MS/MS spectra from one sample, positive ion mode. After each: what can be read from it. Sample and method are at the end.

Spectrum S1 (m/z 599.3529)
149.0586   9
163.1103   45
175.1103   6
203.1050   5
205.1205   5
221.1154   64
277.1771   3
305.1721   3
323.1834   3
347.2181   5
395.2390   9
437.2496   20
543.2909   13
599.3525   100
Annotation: Mass differences fit C4H8 to 543.2909. Candidate ion formulas, none certain: C35H51O8+ 0.76. The first would be C35H50O8 as [M+H]+. Under C35H51O8+: fragments: 543.2909 C31H43O8+, 437.2496 C24H37O7+, 395.2390 C22H35O6+, 347.2181 C21H31O4+, 323.1834 C18H27O5+, 305.1721 C18H25O4+, 277.1771 C17H25O3+, 221.1154 C13H17O3+, 205.1205 C13H17O2+, 203.1050 C13H15O2+, 175.1103 C12H15O+, 163.1103 C11H15O+, 149.0586 C9H9O2+. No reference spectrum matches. Elutes at 1056 s.

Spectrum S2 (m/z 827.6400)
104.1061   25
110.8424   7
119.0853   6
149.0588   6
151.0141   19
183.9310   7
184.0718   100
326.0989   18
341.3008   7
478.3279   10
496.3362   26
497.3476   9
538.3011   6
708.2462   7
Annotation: Low-mass fragments fit 119.0853 C9H11+, 104.1061 C5H14NO+. No confident formula. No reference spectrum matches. Elutes at 1071 s.

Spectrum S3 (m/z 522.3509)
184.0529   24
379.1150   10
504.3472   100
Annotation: Ion formula C26H53NO7P+; adduct and structure open. This scan alone may not settle the call. Elutes at 1111 s.

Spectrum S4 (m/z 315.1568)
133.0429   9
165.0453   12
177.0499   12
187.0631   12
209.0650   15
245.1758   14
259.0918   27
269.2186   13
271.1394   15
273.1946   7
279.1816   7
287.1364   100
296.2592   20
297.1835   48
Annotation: Tentative composition C19H23O4+. This scan alone may not settle the call. Elutes at 1055 s.

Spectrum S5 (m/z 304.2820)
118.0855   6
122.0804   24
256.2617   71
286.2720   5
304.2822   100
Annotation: Tentatively N,N-bis(2-hydroxyethyl)tridecan-1-amine oxide, CCCCCCCCCCCCC[N+]([O-])(CCO)CCO or a related isomer (C17H37NO3, [M+H]+). Class: Organonitrogen compounds. Confidence 0.52. Elutes at 1068 s.
Peak assignments: 118.0855 C5H12NO2+; 122.0804 C4H12NO3+; 256.2617 C16H34NO+ (CH4O2 lost); 286.2720 C17H36NO2+ (H2O lost); 304.2822 precursor
Chance of each structure for C17H37NO3 [M+H]+: N,N-bis(2-hydroxyethyl)tridecan-1-amine oxide, CCCCCCCCCCCCC[N+]([O-])(CCO)CCO, p=40%; other, p=60%

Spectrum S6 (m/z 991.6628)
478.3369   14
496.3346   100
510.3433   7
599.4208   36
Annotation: Ion formula C48H101N2O14P2+; adduct and structure open. This scan alone may not settle the call. Confidence 0.97. Elutes at 1067 s.
Peak assignments: 496.3346 C24H51NO7P+; 599.4208 C30H64O9P+

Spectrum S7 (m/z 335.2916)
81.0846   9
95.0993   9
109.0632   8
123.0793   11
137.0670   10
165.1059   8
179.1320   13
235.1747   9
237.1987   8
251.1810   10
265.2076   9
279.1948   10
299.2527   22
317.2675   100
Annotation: Ion formula C22H39O2+; adduct and structure open. This scan alone may not settle the call. Some main peaks are unassigned, so the spectrum may be mixed. Elutes at 1124 s.

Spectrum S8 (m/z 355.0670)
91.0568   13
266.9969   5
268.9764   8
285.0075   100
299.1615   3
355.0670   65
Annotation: Reads as siloxane background ion. Confidence 0.95. Elutes at 1094 s.

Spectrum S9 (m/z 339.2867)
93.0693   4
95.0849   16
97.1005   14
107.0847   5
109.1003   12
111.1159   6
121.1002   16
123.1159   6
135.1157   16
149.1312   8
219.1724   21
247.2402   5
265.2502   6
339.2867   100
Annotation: Ion formula C21H39O3+; adduct and structure open. Confidence 1.00. Elutes at 1093 s.
Peak assignments: 93.0693 C7H9+; 95.0849 C7H11+; 97.1005 C7H13+; 107.0847 C8H11+; 109.1003 C8H13+; 111.1159 C8H15+; 121.1002 C9H13+; 123.1159 C9H15+; 135.1157 C10H15+; 149.1312 C11H17+; 247.2402 C18H31+ (C3H8O3 lost); 265.2502 C18H33O+ (C3H6O2 lost); 339.2867 precursor

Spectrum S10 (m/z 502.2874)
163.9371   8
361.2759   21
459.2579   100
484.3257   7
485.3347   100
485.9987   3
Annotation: Ion formula C23H46NNaO7P+; adduct and structure open. This scan alone may not settle the call. Some main peaks are unassigned, so the spectrum may be mixed. Elutes at 1101 s.

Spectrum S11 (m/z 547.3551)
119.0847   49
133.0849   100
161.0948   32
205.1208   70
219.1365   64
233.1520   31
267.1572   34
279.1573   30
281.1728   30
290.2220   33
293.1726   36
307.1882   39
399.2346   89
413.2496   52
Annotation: Low-mass fragments fit 119.0847 C9H11+. Candidate ion formulas, none certain: C27H51N2O9+ 0.27. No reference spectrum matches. Elutes at 1088 s.

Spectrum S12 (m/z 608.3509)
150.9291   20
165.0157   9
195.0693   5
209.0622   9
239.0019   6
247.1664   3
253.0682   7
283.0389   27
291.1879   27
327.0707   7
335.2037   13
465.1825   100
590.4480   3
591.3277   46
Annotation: No confident formula. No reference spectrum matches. Elutes at 1042 s.

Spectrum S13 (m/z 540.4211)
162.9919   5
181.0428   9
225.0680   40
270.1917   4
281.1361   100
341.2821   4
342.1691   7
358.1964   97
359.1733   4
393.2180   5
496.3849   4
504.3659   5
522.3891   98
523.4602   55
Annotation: Tentative composition C31H58NO6+. Confidence 0.80. Elutes at 1084 s.
Peak assignments: 281.1361 C15H21O5+; 522.3891 C31H54O6+•

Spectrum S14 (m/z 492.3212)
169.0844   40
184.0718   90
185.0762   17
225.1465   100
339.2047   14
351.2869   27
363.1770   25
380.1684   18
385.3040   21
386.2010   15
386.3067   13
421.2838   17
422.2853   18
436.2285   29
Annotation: Tentative composition C28H47NO4P+. This scan alone may not settle the call. Elutes at 1050 s.

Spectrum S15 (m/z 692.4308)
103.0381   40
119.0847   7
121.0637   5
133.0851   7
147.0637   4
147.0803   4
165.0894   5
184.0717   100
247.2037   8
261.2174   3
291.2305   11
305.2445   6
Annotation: Low-mass fragments fit 133.0851 C6H13O3+, 119.0847 C9H11+, 103.0381 C4H7O3+. No confident formula. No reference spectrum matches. Elutes at 1036 s.

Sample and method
Source: Homo sapiens
Mass spectrometer: LTQ Orbitrap Velos
Preparation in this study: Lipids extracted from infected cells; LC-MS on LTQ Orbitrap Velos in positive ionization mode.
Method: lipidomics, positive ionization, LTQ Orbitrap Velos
Treatment: mock infection
Dose: MOI 5
Material: cells
Strain: 2B4
Time: 0 h post-infection
Project: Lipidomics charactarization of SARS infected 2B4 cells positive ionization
